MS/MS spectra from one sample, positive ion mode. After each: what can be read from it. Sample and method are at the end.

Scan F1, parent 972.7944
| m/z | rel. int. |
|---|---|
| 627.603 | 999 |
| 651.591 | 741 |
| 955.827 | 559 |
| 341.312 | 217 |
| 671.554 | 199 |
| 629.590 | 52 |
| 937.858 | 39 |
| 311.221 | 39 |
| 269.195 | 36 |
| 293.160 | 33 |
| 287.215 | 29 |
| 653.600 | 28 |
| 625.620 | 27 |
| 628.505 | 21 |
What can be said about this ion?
Tentative composition C63H106NO6+. Retention 4162 s.
Peak assignments: m/z 627.603 C43H79O2+; m/z 651.591 C41H79O5+

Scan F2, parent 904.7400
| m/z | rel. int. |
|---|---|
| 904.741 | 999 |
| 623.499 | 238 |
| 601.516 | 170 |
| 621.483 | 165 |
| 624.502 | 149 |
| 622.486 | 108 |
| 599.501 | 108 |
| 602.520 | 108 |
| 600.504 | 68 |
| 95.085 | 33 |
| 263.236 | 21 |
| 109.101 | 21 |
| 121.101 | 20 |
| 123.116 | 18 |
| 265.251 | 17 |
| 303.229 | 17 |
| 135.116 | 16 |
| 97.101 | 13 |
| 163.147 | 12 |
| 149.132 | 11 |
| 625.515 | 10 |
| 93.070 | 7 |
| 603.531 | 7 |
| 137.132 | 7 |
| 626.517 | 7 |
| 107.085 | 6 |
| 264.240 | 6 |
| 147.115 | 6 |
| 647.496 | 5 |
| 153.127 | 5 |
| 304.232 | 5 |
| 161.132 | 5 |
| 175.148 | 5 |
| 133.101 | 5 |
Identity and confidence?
Small ions: 135.116 C10H15+, 123.116 C9H15+, 121.101 C9H13+, 109.101 C8H13+, 97.101 C7H13+, 95.085 C7H11+. No formula scored well. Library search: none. Retention 4157 s.

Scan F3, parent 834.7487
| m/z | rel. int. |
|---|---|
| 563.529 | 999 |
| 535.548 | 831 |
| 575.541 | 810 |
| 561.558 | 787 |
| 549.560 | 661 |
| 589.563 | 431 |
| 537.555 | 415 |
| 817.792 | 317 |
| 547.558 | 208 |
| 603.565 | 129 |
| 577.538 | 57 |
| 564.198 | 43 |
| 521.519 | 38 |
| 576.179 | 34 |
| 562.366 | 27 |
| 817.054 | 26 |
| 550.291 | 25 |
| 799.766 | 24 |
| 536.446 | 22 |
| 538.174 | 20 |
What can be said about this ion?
Ion formula C52H100NO6+; adduct and structure open. A better scan would help confirm this. Retention 4154 s.

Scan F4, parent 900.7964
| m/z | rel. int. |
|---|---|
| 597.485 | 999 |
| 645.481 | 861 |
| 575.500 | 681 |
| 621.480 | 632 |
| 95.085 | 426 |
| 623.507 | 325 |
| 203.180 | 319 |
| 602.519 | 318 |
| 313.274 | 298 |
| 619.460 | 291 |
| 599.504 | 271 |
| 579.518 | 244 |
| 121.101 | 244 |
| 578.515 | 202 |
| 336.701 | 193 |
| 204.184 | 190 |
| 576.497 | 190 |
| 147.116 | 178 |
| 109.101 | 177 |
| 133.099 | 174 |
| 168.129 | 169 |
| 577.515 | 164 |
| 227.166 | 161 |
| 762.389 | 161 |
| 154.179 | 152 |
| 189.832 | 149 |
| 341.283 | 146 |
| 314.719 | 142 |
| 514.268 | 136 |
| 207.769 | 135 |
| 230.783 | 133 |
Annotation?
Ion formula C57H106NO6+; adduct and structure open. Much of the strong signal is not assigned to this ion. Retention 4138 s.

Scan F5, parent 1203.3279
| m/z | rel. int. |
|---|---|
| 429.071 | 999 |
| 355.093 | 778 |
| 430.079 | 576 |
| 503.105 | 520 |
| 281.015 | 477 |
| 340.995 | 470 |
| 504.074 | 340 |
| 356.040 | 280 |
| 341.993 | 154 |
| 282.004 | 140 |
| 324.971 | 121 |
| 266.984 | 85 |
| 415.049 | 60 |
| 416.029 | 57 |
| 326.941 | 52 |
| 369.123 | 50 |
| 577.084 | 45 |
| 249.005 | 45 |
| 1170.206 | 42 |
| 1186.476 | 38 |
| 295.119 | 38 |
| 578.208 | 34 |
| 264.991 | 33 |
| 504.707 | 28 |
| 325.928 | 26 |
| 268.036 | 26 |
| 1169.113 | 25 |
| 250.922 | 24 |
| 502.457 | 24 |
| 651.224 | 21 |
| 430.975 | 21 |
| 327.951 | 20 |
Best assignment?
Likely siloxane background ion. A better scan would help confirm this. Retention 4128 s.

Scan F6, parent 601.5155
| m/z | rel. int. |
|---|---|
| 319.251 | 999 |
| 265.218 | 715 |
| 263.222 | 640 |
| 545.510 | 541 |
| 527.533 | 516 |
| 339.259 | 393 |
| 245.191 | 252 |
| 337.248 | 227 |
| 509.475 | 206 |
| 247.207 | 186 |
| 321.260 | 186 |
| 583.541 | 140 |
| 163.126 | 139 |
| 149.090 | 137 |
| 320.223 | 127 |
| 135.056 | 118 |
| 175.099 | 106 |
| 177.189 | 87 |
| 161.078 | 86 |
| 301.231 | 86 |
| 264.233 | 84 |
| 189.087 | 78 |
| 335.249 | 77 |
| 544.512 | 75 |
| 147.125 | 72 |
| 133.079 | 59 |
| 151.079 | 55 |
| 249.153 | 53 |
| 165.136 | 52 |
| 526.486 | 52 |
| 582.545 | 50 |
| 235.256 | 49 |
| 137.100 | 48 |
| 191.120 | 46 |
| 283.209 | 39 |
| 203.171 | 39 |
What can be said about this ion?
Tentative composition C39H69O4+. A better scan would help confirm this. Retention 4145 s.

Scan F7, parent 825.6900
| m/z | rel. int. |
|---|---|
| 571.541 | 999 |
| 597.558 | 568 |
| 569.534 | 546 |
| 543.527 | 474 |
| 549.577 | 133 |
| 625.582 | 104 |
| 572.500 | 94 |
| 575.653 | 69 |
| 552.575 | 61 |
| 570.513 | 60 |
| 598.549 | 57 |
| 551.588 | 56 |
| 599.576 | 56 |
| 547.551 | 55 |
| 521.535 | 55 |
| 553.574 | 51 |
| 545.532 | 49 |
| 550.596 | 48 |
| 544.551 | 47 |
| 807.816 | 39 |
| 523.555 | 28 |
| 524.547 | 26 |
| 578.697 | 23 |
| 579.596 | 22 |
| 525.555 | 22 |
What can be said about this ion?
C51H94NaO6+; most likely C51H94O6 as [M+Na]+. No structure assigned. A better scan would help confirm this. Retention 4126 s.
Peak assignments: m/z 599.576 C41H75O2+

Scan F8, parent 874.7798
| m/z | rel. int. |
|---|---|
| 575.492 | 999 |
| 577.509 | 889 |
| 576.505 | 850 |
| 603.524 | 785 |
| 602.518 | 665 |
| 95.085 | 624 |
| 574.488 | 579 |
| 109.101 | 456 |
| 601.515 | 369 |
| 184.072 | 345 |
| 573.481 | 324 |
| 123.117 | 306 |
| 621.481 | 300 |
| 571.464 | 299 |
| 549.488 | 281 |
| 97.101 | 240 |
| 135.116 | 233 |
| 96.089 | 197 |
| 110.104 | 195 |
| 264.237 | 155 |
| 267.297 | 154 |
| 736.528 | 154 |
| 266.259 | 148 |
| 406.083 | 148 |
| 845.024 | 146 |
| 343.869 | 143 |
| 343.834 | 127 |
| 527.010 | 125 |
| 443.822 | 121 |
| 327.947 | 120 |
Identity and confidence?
Small ions: 135.116 C10H15+, 123.117 C9H15+, 109.101 C8H13+, 97.101 C7H13+, 95.085 C7H11+. No formula scored well. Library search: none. Retention 4130 s.

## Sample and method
Organism or sample type: Mus musculus
Acquired on: LTQ Orbitrap Velos
Method: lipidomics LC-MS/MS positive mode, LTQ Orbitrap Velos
Material: lung
Time: 2 days
Title: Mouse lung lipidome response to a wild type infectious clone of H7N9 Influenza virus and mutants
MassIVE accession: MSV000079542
